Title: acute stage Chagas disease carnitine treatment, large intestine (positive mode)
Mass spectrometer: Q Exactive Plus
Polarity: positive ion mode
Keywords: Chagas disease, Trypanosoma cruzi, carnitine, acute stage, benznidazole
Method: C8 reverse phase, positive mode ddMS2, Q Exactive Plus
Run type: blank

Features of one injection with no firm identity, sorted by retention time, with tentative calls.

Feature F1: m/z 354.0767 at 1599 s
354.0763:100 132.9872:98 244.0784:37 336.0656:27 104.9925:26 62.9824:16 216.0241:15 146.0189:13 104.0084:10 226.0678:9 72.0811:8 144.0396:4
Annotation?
Neutral losses: H2O to 336.0656. By mass alone: 72.0811 C4H10N+. Formula: undetermined. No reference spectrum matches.

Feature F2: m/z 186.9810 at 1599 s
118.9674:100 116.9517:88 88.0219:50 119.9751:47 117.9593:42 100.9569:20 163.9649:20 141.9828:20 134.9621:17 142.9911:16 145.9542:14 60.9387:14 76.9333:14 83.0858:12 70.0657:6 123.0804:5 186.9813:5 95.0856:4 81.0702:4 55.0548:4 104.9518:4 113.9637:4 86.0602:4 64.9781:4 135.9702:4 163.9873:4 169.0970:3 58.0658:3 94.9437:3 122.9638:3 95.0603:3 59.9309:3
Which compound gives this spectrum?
Likely inorganic or metal-containing ion.

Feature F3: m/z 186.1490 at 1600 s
186.1485:100[precursor] 124.0870:99 86.0604:67[C4H8NO+] 123.1166:61[C9H15+ (CH5NO2 lost)] 126.0547:47 85.0651:43[C5H9O+] 58.0657:38[C3H8N+] 81.0704:38[C6H9+] 70.0657:35[C4H8N+] 59.0610:32 113.9639:32 84.0448:31[C4H6NO+] 140.1433:29[C9H18N+ (CH2O2 lost)] 148.0868:22 70.9536:21 72.0813:21[C4H10N+] 57.0706:13[C4H9+] 114.9560:12 144.0652:12 107.0606:12 115.9538:12 72.9377:11 130.0863:10[C6H12NO2+ (C4H8 lost)] 84.9600:10 138.0551:10 98.0601:10[C5H8NO+ (C5H12O lost)] 95.0858:10[C7H11+ (C3H9NO2 lost)] 84.0810:10[C5H10N+] 59.9412:9 83.0608:8 165.1132:8 98.0347:7 168.0647:7 116.9722:7 168.1385:7[C10H18NO+ (H2O lost)] 86.0961:7[C5H12N+]
Annotation?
Tentative composition C10H20NO2+.
Chance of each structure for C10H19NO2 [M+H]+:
- 0.14 4-hydroxy-2,2,6,6-tetramethylpiperidine-1-carbaldehyde, CC1(C)CC(O)CC(C)(C)N1C=O
- 0.03 CC(C)=CCCC(C)C(N)C(=O)O (in silico)
- 0.83 not listed

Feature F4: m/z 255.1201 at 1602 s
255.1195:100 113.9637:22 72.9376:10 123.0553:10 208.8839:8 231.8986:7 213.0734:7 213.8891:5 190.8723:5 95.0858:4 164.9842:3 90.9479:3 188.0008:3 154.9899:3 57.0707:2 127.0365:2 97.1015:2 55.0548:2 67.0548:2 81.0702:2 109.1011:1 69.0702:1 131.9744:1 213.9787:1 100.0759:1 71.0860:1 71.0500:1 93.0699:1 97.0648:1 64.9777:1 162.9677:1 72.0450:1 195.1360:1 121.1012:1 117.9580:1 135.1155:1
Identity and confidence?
Neutral losses: C3H6 to 213.0734. By mass alone: 123.0553 C6H7N2O+, 109.1011 C8H13+, 100.0759 C5H10NO+, 97.1015 C7H13+, 95.0858 C7H11+, 81.0702 C6H9+, 71.0860 C5H11+, 69.0702 C5H9+, 67.0548 C5H7+. Formula: undetermined. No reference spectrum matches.

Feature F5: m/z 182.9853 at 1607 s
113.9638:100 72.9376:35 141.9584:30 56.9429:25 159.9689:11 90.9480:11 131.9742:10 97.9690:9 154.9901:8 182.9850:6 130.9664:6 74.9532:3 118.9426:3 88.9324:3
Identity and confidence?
Likely inorganic or metal-containing ion.

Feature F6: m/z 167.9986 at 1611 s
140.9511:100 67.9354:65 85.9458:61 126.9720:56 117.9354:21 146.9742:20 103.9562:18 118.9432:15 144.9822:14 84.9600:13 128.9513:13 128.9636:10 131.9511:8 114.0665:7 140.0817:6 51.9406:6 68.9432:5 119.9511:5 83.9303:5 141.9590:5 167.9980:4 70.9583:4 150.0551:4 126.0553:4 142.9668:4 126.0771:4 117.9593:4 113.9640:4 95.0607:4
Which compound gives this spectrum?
Likely inorganic or metal-containing ion.

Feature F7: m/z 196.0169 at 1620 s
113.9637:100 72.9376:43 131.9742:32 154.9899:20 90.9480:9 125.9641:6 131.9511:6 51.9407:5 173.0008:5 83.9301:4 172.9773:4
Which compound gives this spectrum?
Likely inorganic or metal-containing ion.

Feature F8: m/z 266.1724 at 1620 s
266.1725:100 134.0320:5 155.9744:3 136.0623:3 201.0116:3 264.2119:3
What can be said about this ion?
Composition C13H25NNaO3+; not identified further. Another ion of the same compound would help confirm this.

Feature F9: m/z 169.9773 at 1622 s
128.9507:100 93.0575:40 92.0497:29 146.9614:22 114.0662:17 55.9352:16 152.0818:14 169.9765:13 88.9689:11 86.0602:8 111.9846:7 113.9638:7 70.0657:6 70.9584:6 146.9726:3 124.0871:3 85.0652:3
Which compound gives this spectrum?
Reads as iron adduct ion (FeC4H6N2O2+).

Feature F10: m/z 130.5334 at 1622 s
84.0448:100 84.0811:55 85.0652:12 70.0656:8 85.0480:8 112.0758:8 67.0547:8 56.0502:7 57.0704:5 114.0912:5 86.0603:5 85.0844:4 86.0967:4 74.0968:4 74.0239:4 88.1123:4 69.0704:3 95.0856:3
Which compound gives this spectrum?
Formula: undetermined. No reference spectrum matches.

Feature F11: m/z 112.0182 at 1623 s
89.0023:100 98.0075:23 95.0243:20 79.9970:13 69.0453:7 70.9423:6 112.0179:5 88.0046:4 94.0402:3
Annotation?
Formula: undetermined. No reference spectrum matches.

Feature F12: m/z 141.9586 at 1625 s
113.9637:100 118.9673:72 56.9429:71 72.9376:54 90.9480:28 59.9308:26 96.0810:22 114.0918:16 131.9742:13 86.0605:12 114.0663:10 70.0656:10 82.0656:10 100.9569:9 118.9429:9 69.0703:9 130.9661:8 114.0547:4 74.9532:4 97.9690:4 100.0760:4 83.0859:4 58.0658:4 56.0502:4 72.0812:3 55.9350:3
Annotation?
Likely inorganic or metal-containing ion.

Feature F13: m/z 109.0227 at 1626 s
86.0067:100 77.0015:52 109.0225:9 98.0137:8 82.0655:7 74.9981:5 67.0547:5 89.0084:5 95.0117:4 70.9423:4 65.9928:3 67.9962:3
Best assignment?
Formula: undetermined. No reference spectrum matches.

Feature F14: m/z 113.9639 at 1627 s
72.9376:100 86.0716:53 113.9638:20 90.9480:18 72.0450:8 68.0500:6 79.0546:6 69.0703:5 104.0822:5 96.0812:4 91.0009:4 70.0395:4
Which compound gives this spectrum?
Reads as iron adduct ion (FeC2H4NO+).

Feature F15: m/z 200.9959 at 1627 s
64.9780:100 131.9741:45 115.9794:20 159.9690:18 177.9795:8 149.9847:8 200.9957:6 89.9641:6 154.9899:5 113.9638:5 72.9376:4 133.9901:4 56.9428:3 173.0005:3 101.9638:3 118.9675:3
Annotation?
Likely inorganic or metal-containing ion.

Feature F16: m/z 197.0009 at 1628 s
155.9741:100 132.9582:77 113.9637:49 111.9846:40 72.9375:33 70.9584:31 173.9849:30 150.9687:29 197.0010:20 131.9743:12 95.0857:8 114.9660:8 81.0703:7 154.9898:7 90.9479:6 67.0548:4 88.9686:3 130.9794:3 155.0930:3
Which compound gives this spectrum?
Likely inorganic or metal-containing ion.
